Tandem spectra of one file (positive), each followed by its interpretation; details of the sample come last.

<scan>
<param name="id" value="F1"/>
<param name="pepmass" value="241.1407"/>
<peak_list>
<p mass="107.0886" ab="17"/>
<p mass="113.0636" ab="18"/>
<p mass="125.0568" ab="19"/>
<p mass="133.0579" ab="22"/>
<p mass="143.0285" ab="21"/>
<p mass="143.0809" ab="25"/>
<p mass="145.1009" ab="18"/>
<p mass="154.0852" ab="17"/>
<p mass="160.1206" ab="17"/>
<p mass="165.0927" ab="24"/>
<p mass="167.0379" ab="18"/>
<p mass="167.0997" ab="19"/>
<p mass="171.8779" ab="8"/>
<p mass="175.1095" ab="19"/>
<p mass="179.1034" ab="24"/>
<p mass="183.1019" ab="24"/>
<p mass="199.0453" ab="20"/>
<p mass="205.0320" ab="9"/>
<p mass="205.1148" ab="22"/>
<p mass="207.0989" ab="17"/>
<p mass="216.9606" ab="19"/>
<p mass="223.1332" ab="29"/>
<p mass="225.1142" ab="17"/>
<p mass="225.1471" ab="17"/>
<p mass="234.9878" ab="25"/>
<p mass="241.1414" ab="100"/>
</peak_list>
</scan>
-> Ion formula probably C13H21O4+. A better scan would help confirm this. Eluted at 2.3 min.

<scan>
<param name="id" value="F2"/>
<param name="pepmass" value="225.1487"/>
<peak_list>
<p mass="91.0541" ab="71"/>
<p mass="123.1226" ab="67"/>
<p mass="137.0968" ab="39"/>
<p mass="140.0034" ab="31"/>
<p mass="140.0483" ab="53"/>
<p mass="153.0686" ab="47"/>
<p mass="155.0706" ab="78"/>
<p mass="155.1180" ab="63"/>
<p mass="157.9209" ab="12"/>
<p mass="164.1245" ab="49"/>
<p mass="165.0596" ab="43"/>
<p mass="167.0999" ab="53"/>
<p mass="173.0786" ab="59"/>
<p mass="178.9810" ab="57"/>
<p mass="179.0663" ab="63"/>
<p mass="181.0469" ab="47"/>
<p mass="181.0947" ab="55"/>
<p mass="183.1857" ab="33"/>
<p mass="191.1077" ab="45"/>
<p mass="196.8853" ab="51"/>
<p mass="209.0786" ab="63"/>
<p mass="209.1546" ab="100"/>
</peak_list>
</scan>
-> Ion formula probably C13H21O3+. Some main peaks are unassigned, so the spectrum may be mixed. Eluted at 2.4 min.

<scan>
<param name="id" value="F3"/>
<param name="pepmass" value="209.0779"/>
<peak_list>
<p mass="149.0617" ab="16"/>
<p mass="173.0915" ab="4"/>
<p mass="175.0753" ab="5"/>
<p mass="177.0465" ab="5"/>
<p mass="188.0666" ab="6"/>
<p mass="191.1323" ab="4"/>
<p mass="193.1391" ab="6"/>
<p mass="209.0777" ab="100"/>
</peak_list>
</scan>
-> Ion formula probably C9H14NaO4+. A better scan would help confirm this. Eluted at 2.4 min.

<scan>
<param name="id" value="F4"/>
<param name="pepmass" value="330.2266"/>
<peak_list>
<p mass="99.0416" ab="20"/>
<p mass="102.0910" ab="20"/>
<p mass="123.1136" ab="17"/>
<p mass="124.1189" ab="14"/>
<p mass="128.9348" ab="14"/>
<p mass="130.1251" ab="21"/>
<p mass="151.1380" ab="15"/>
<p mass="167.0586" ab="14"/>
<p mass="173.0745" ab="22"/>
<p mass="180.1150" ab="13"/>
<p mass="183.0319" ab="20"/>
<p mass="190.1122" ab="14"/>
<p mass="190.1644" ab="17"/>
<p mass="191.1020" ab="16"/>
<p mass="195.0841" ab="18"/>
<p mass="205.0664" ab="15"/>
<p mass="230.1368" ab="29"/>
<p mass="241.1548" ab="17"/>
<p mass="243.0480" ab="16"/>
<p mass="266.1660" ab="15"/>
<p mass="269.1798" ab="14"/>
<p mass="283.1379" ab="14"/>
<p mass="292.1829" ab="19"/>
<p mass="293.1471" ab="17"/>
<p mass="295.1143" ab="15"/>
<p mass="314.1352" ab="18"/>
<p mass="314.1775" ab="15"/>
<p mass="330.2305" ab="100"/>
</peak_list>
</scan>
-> Ion formula probably C17H32NO5+. A better scan would help confirm this. Some main peaks are unassigned, so the spectrum may be mixed. Eluted at 2.4 min.

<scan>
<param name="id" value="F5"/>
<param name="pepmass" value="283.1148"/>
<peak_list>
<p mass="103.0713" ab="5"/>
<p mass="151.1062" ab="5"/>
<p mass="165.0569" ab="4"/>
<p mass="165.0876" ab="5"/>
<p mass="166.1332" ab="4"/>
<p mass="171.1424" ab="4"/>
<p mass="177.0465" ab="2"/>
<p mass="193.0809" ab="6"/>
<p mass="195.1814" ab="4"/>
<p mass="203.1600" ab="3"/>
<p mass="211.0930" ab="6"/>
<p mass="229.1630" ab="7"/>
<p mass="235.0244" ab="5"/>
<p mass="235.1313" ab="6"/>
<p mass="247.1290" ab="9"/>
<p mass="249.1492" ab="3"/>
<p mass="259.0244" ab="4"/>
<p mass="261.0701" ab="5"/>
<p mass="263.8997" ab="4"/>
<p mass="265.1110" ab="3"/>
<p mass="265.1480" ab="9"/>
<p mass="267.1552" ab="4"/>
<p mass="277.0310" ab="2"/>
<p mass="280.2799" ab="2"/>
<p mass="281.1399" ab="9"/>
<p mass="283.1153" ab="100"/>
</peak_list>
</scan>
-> Losses from the precursor: SO3 to 203.1600. Fragments with one fitting formula: 151.1062 C5H15N2O3+. Eluted at 2.4 min.

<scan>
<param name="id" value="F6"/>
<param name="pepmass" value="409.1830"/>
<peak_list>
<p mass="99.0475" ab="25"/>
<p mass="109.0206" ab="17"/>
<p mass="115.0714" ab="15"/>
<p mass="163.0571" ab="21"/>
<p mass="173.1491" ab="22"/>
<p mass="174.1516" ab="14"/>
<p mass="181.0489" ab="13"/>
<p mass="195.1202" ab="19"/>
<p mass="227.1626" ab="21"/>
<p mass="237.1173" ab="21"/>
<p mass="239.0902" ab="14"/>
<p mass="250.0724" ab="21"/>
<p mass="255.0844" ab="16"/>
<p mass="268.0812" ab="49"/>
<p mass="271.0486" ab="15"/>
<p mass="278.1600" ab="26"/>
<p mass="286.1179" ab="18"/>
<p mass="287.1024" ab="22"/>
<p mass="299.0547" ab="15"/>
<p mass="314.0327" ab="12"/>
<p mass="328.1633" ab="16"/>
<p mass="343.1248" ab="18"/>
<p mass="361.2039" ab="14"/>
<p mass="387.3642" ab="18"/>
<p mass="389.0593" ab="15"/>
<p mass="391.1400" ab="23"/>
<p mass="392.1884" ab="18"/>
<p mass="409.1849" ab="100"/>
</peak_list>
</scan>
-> Ion formula probably C19H30NaO8+. This ion alone may not settle the call. Some main peaks are unassigned, so the spectrum may be mixed. Eluted at 2.4 min.

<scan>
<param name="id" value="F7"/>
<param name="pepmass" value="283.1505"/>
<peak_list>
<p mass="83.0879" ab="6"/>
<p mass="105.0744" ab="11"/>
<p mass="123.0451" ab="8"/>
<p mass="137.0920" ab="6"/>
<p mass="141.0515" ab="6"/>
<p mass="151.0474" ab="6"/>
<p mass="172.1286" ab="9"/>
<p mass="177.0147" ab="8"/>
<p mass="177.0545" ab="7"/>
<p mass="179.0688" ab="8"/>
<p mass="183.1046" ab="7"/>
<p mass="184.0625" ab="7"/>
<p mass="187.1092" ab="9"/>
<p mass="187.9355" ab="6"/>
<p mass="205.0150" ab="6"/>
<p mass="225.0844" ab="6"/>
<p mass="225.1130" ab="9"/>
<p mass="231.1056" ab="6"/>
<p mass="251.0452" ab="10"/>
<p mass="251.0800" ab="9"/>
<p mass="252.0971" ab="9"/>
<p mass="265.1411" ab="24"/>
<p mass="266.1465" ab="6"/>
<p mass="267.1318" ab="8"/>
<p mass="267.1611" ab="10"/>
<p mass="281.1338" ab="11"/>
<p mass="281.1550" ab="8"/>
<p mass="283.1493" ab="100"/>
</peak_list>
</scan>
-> Losses from the precursor: H2O to 265.1411, C6H10O4 to 137.0920. Eluted at 2.5 min.

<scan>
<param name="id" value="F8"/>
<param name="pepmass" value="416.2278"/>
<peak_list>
<p mass="95.0844" ab="5" ann="C7H11+"/>
<p mass="97.0636" ab="5" ann="C6H9O+"/>
<p mass="110.0056" ab="5"/>
<p mass="123.1167" ab="22" ann="C9H15+"/>
<p mass="145.0519" ab="6"/>
<p mass="147.0648" ab="5" ann="C6H11O4+"/>
<p mass="159.0663" ab="5" ann="C7H11O4+"/>
<p mass="162.0769" ab="5" ann="C6H12NO4+"/>
<p mass="176.1175" ab="5"/>
<p mass="177.1126" ab="6" ann="C8H17O4+"/>
<p mass="202.1073" ab="30" ann="C9H16NO4+"/>
<p mass="203.1072" ab="10" ann="C13H15O2+"/>
<p mass="216.1212" ab="26" ann="C10H18NO4+"/>
<p mass="217.1312" ab="5"/>
<p mass="221.1398" ab="4" ann="C10H21O5+"/>
<p mass="239.1085" ab="6"/>
<p mass="241.1452" ab="5" ann="C13H21O4+"/>
<p mass="242.1434" ab="5"/>
<p mass="243.0633" ab="4"/>
<p mass="257.1079" ab="5"/>
<p mass="257.1366" ab="6" ann="C13H21O5+"/>
<p mass="258.0988" ab="5" ann="C11H16NO6+"/>
<p mass="317.1954" ab="7" ann="C16H29O6+ (C4H5NO2 lost)"/>
<p mass="340.1100" ab="5"/>
<p mass="360.1561" ab="5"/>
<p mass="363.1100" ab="8"/>
<p mass="379.2193" ab="5"/>
<p mass="416.2285" ab="100" ann="C20H34NO8+ precursor"/>
</peak_list>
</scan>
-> Ion C20H34NO8+, likely [M+H]+ of C20H33NO8; structure open. A better scan would help confirm this. Estimated probability 0.91. Eluted at 2.6 min.
Possible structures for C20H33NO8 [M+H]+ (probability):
COC(=O)CCC(=O)OCCN1C(C)(C)CC(OC(=O)CCC(=O)O)CC1(C)C (in silico): 0.16
other: 0.84

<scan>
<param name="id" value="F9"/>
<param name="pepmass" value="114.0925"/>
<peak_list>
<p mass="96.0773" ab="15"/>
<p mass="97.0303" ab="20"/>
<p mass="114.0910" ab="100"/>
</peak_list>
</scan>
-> Composition C6H12NO+; not identified further. A better scan would help confirm this. Eluted at 2.6 min.

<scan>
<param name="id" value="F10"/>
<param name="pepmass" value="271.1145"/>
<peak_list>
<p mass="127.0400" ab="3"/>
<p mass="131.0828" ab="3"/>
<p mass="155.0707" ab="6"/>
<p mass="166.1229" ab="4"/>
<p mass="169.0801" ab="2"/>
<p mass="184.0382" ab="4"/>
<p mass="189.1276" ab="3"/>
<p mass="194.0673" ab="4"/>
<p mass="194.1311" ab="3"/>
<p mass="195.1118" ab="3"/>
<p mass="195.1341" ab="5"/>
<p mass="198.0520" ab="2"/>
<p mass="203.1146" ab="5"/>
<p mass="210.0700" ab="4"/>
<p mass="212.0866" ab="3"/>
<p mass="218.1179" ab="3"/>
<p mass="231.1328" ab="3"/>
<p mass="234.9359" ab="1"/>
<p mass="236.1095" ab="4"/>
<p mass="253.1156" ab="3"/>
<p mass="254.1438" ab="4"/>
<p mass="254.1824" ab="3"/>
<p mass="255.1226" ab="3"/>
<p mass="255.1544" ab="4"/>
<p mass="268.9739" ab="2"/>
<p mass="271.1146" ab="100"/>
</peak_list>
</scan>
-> Composition C11H20NaO6+; not identified further. This ion alone may not settle the call. Eluted at 2.6 min.

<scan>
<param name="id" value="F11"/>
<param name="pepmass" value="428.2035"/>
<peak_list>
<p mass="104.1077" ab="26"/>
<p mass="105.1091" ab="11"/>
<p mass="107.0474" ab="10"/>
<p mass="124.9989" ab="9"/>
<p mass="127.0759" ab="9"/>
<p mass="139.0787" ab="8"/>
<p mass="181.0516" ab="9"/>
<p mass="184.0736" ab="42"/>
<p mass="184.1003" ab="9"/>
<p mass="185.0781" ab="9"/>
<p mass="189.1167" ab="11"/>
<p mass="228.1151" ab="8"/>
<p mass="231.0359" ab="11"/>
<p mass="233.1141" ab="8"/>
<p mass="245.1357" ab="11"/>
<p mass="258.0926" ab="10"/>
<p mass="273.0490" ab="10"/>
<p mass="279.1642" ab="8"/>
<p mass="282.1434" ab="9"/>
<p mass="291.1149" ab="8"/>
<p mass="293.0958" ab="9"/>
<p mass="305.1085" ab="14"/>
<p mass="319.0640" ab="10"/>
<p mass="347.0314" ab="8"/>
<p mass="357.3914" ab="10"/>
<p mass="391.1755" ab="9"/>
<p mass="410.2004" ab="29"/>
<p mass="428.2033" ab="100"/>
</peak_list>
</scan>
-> Ion formula probably C17H35NO9P+. A better scan would help confirm this. Eluted at 2.6 min.

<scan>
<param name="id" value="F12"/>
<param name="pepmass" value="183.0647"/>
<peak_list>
<p mass="88.9287" ab="9"/>
<p mass="93.0717" ab="6" ann="C7H9+ (C2H2O4 lost)"/>
<p mass="95.0495" ab="43" ann="C6H7O+ (C3H4O3 lost)"/>
<p mass="121.0562" ab="14"/>
<p mass="123.0433" ab="72" ann="C7H7O2+ (C2H4O2 lost)"/>
<p mass="124.0498" ab="16"/>
<p mass="139.0694" ab="11"/>
<p mass="140.0468" ab="15"/>
<p mass="153.0611" ab="14"/>
<p mass="154.8203" ab="19"/>
<p mass="155.0285" ab="18"/>
<p mass="155.0687" ab="50" ann="C8H11O3+ (CO lost)"/>
<p mass="159.9694" ab="13"/>
<p mass="167.1049" ab="6"/>
<p mass="183.0648" ab="100" ann="C9H11O4+ precursor"/>
</peak_list>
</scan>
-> Ion C9H11O4+, likely [M+H]+ of C9H10O4; structure open. A better scan would help confirm this. Estimated probability 0.83. Eluted at 2.6 min.
Possible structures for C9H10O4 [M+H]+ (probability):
Syringaldehyde, COc1cc(C=O)cc(OC)c1O: 0.21
2,5-dihydroxy-4-methoxy-3-methylbenzaldehyde, COc1c(O)cc(C=O)c(O)c1C: 0.09
COC1=C(OC)C2OC2(C=O)C=C1: 0.08
other: 0.62

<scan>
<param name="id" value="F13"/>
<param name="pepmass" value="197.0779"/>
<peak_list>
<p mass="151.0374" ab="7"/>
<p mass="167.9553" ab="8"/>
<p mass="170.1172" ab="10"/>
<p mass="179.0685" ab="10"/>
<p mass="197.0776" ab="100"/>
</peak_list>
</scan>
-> Ion formula probably C8H14NaO4+. Eluted at 2.6 min.

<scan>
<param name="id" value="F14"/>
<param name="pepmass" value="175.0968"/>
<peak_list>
<p mass="83.0868" ab="13" ann="C6H11+ (C2H4O4 lost)"/>
<p mass="94.0656" ab="4"/>
<p mass="95.0869" ab="11" ann="C7H11+ (CH4O4 lost)"/>
<p mass="107.9722" ab="5"/>
<p mass="111.0805" ab="26" ann="C7H11O+ (CH2O2 + H2O lost)"/>
<p mass="112.0873" ab="5"/>
<p mass="113.0948" ab="12" ann="C7H13O+ (CH2O3 lost)"/>
<p mass="119.0899" ab="3"/>
<p mass="121.0669" ab="4"/>
<p mass="129.0894" ab="9" ann="C7H13O2+ (CH2O2 lost)"/>
<p mass="130.0404" ab="6"/>
<p mass="135.1076" ab="1"/>
<p mass="139.0780" ab="14"/>
<p mass="140.0820" ab="7"/>
<p mass="141.0890" ab="7"/>
<p mass="147.1154" ab="2"/>
<p mass="157.0865" ab="28" ann="C8H13O3+ (H2O lost)"/>
<p mass="157.1331" ab="4"/>
<p mass="158.0455" ab="5"/>
<p mass="158.0856" ab="5"/>
<p mass="159.1013" ab="5"/>
<p mass="170.9988" ab="5"/>
<p mass="175.0969" ab="100" ann="C8H15O4+ precursor"/>
</peak_list>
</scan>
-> Ion C8H15O4+, likely [M+H]+ of C8H14O4; structure open. Estimated probability 0.83. Eluted at 2.7 min.
Possible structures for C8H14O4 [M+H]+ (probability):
5-butyl-3,4-dihydroxyoxolan-2-one, CCCCC1OC(=O)C(O)C1O: 0.05
5-hydroxy-6-(hydroxymethyl)-3,4-dimethyloxan-2-one, CC1C(=O)OC(CO)C(O)C1C: 0.03
5-(2-hydroxypropan-2-yl)oxolane-2-carboxylic acid, CC(C)(O)C1CCC(C(=O)O)O1: 0.03
other: 0.89

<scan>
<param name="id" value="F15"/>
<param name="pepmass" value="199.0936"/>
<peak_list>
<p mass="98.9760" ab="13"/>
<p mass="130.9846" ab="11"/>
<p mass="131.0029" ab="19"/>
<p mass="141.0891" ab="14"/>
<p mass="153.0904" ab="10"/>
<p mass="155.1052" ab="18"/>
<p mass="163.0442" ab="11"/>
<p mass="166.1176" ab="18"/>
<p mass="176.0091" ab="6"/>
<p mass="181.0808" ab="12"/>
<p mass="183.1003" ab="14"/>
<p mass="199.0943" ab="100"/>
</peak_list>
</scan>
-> Composition C8H16NaO4+; not identified further. This ion alone may not settle the call. Eluted at 2.7 min.

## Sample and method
Acquired on: maXis
Sample: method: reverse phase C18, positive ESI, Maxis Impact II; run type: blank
Project: Lululemon clothes study
Keywords: clothes, beauty
Repository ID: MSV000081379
